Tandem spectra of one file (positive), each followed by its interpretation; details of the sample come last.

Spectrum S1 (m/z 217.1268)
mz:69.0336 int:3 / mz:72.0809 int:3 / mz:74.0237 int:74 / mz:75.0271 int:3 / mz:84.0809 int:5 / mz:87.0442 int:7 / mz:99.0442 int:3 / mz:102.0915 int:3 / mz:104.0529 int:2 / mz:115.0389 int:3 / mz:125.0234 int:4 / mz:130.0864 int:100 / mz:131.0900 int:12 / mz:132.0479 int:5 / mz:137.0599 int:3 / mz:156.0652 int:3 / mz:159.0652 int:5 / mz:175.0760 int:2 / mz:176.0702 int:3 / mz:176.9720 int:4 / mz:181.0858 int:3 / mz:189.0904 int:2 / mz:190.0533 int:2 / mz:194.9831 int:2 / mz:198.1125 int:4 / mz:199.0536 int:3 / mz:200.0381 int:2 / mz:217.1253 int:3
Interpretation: Tentative composition C10H18NO4+. What was isolated is the M+1 isotope of that ion. Observed at 1.1 min.

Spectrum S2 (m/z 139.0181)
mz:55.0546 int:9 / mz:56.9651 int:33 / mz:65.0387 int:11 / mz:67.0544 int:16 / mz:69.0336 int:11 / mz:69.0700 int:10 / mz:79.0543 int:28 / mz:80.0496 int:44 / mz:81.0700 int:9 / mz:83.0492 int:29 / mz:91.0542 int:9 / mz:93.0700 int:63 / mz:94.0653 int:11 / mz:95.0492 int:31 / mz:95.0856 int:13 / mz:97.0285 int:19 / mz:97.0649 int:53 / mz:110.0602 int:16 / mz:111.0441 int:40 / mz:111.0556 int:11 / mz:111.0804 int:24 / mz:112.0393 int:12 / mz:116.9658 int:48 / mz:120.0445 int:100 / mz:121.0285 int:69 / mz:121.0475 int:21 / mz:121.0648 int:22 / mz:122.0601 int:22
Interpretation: Fragments with one fitting formula: 65.0387 C5H5+. No formula scored well. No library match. Observed at 1.1 min.

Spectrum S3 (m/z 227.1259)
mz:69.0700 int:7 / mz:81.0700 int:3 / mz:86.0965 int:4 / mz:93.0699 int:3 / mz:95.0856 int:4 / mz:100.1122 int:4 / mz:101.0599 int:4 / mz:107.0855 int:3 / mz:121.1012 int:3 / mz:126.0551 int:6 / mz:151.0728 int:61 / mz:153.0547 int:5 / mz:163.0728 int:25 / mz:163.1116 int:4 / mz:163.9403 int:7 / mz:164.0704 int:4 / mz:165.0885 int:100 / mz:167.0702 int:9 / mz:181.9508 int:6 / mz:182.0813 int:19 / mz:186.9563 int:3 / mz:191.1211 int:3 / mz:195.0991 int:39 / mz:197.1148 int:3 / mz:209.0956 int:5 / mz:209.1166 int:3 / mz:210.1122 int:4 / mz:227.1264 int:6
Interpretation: Mass differences fit CH4O to 195.0991. Fragments with one fitting formula: 69.0700 C5H9+. No formula scored well. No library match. Observed at 1.0 min.

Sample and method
Species: Alternaria
Instrument: Q Exactive
Preparation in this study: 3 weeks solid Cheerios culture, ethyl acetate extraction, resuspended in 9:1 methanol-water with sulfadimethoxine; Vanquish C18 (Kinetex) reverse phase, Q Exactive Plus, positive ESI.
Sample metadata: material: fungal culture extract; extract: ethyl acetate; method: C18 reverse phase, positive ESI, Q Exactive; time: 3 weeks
Data set: Chemical and Genetic Fungal Diversity
